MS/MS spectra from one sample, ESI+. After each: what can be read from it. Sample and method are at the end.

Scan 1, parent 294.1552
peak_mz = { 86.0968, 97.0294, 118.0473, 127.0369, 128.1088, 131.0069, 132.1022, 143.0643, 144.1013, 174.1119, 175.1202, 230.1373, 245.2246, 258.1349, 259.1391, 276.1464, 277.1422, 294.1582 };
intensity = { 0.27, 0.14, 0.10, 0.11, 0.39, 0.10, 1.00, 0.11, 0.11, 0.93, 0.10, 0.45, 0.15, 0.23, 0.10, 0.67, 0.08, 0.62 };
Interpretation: Neutral losses: 2 H2O to 258.1349, C6H10O5 to 132.1022. Low-mass fragments fit 132.1022 C6H14NO2+, 86.0968 C5H12N+. Commonly read as 86.0968 (leucine or isoleucine immonium), though other structures fit. tR 1.3 min.

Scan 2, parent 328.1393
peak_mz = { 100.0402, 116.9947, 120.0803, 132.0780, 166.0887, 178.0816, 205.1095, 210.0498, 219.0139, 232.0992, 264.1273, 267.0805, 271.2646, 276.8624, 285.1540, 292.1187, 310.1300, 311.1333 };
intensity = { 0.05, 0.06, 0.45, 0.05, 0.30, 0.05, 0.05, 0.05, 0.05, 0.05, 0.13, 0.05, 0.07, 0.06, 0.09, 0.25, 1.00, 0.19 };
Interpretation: Ion C15H22NO7+, likely [M+H]+ of C15H21NO7; structure open. tR 1.3 min.

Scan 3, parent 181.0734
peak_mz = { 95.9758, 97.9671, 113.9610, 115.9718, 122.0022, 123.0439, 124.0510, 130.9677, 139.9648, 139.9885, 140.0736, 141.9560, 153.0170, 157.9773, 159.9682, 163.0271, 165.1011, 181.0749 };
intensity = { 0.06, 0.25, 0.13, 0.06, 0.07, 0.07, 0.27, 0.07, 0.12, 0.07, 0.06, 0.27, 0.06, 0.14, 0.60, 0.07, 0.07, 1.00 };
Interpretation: Likely inorganic or metal-containing ion. tR 1.3 min.

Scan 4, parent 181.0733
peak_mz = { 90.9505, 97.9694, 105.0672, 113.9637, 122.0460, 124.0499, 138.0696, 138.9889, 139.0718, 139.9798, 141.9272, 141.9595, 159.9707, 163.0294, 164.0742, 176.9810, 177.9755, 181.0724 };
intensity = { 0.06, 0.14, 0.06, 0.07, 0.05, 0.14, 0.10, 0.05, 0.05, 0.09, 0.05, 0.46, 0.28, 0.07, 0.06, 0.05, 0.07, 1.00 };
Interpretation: Likely inorganic or metal-containing ion. This scan alone may not settle the call. tR 1.3 min.

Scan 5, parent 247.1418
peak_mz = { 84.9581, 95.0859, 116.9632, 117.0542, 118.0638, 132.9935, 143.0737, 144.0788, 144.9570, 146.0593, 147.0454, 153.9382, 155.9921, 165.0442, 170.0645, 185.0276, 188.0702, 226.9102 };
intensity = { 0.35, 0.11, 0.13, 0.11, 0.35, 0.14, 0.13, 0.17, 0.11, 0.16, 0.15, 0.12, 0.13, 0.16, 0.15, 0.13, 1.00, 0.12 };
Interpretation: Low-mass fragments fit 95.0859 C7H11+. tR 1.3 min.

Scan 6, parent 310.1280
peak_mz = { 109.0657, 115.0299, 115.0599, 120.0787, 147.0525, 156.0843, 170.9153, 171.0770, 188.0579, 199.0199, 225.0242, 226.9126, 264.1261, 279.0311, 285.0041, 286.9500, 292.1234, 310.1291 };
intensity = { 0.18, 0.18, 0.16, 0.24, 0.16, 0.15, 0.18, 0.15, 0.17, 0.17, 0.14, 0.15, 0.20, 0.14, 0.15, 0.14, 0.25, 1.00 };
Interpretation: Composition C15H20NO6+; not identified further. This scan alone may not settle the call. Some main peaks are unassigned, so the spectrum may be mixed. tR 1.5 min.

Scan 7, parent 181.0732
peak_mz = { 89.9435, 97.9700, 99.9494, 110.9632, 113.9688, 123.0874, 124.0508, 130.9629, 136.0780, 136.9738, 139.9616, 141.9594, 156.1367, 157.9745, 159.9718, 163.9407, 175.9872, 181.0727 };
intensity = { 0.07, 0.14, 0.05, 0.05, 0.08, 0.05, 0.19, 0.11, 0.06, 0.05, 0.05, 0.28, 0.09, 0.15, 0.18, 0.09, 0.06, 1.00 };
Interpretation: Likely inorganic or metal-containing ion. This scan alone may not settle the call. tR 1.5 min.

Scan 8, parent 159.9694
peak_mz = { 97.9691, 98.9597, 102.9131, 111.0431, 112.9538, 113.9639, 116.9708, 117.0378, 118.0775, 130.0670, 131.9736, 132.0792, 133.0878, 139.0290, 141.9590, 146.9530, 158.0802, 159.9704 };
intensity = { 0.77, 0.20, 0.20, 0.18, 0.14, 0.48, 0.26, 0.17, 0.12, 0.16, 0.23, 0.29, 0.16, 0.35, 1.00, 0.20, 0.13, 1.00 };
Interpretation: Likely inorganic or metal-containing ion. tR 1.6 min.

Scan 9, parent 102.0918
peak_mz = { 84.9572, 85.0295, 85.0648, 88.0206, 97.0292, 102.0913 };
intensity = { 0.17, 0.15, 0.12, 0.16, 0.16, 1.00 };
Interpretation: Ion formula probably C5H12NO+. This scan alone may not settle the call. tR 1.6 min.

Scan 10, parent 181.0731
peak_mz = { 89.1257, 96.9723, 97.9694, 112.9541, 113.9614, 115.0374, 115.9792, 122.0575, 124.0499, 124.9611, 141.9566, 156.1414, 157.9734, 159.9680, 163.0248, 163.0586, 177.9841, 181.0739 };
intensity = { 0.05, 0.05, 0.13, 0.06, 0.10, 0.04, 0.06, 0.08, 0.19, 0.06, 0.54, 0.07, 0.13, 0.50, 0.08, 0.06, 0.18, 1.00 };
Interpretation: Likely inorganic or metal-containing ion. This scan alone may not settle the call. tR 1.6 min.

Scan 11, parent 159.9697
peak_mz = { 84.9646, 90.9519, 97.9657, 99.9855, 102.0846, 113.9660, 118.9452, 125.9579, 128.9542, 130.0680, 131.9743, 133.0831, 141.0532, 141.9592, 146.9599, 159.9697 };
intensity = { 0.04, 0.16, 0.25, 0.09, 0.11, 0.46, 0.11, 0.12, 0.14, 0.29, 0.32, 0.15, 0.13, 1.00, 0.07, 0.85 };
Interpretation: Likely inorganic or metal-containing ion. tR 1.6 min.

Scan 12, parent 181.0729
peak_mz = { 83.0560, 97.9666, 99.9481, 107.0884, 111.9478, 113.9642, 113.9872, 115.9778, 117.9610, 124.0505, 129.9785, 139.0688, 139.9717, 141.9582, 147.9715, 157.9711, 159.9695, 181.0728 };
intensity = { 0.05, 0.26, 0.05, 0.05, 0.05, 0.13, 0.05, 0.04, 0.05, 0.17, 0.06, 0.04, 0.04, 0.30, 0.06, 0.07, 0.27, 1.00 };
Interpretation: Likely inorganic or metal-containing ion. This scan alone may not settle the call. tR 1.6 min.

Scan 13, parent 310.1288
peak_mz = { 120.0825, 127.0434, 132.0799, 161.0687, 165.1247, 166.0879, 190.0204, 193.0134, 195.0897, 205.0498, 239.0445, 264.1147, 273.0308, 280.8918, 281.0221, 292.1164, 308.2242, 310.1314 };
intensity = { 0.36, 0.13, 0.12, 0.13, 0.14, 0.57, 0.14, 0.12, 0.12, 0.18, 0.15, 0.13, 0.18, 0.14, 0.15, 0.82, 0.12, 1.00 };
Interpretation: No confident match or formula. tR 1.6 min.

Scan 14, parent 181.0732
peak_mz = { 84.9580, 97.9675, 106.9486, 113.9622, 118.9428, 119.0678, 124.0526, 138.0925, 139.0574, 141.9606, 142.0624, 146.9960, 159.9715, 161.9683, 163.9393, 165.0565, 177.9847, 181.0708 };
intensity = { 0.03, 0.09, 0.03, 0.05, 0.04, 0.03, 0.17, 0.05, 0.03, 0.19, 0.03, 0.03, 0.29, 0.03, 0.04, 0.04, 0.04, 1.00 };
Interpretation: Likely inorganic or metal-containing ion. tR 1.6 min.

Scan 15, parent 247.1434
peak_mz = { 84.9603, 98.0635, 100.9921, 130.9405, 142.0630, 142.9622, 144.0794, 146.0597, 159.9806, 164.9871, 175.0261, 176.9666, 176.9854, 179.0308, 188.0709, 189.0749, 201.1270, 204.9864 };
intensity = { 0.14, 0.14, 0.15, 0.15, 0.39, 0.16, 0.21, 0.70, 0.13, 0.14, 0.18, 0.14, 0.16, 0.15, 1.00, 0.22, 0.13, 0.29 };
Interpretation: Composition C14H19N2O2+; not identified further. This scan alone may not settle the call. Some main peaks are unassigned, so the spectrum may be mixed. tR 1.6 min.

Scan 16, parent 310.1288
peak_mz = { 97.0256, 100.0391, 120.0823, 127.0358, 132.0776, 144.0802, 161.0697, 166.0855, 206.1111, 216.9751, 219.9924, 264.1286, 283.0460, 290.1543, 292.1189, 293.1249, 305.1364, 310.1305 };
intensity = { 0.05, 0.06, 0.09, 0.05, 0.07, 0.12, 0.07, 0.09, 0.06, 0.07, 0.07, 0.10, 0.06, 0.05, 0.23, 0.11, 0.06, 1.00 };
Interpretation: Neutral losses: H2O to 292.1189. Low-mass fragments fit 144.0802 C10H10N+, 100.0391 C4H6NO2+. tR 1.6 min.

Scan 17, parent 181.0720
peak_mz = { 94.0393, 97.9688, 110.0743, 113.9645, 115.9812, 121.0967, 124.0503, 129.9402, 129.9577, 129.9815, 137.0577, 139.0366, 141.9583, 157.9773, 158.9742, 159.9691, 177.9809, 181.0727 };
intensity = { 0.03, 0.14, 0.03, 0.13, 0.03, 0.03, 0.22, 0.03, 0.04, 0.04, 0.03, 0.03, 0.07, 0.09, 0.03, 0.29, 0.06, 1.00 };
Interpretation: Composition C7H9N4O2+; not identified further. This scan alone may not settle the call. tR 1.6 min.

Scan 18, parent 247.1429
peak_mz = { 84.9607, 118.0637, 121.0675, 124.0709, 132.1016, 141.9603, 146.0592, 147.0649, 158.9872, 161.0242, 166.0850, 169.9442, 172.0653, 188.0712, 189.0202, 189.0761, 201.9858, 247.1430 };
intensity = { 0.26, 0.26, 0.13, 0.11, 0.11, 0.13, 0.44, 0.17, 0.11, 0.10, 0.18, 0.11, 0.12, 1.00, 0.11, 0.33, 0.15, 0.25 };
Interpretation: Low-mass fragments fit 132.1016 C6H14NO2+. tR 1.7 min.

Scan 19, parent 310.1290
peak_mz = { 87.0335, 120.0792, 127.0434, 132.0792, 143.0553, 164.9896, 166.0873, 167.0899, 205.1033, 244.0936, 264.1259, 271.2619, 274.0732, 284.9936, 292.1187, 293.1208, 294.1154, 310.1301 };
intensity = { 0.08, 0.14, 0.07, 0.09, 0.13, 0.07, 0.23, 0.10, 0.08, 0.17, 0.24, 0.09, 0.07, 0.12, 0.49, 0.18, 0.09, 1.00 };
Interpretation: Ion formula probably C15H20NO6+. This scan alone may not settle the call. tR 1.7 min.

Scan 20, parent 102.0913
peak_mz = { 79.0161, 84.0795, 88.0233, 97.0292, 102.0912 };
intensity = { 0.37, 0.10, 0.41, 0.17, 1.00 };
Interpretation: Ion formula probably C5H12NO+. This scan alone may not settle the call. tR 1.7 min.

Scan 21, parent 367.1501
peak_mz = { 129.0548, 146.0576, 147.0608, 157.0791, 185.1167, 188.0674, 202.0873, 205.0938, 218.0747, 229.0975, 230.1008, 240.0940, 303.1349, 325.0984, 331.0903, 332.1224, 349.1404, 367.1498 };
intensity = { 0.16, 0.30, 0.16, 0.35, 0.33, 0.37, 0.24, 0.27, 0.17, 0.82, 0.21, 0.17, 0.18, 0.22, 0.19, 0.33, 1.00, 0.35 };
assignment = ["C6H9O3+", "", "", "", "C10H17O3+ loss of C7H6N2O4", "", "", "", "", "C13H13N2O2+ loss of C4H10O5", "", "", "", "", "", "", "C17H21N2O6+ loss of H2O", "precursor"]
Interpretation: Ion formula probably C17H23N2O7+. tR 1.8 min.

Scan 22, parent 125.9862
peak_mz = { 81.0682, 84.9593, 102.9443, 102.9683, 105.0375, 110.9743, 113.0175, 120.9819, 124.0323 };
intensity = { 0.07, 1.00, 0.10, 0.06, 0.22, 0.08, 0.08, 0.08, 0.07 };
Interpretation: Likely calcium adduct ion: CaC3H4NO2+. This scan alone may not settle the call. tR 1.8 min.

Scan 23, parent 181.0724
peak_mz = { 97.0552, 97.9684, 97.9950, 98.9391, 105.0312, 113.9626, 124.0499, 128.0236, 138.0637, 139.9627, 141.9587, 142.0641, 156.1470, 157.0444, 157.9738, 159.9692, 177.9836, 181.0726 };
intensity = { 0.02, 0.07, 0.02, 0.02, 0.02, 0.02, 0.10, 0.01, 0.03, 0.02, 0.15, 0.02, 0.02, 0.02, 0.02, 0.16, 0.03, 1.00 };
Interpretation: Likely inorganic or metal-containing ion. tR 1.8 min.

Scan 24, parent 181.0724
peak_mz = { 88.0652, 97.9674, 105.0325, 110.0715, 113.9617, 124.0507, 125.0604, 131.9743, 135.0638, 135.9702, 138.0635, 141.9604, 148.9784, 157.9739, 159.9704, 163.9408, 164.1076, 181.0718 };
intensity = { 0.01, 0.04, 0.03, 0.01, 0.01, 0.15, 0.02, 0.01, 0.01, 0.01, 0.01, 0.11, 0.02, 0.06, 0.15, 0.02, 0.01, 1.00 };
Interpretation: Composition C7H9N4O2+; not identified further. This scan alone may not settle the call. tR 1.9 min.

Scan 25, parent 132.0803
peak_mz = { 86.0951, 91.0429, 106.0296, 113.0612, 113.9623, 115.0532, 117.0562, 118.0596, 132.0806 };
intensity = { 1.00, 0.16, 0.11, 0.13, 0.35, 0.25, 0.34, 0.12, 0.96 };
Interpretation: Ion formula probably C9H10N+. tR 1.9 min.

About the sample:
Organism: Homo sapiens
MS platform: maXis 4G
Preparation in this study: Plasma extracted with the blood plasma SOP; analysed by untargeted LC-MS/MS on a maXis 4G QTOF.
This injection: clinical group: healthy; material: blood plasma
Dataset: Nobel twin study blood plasma
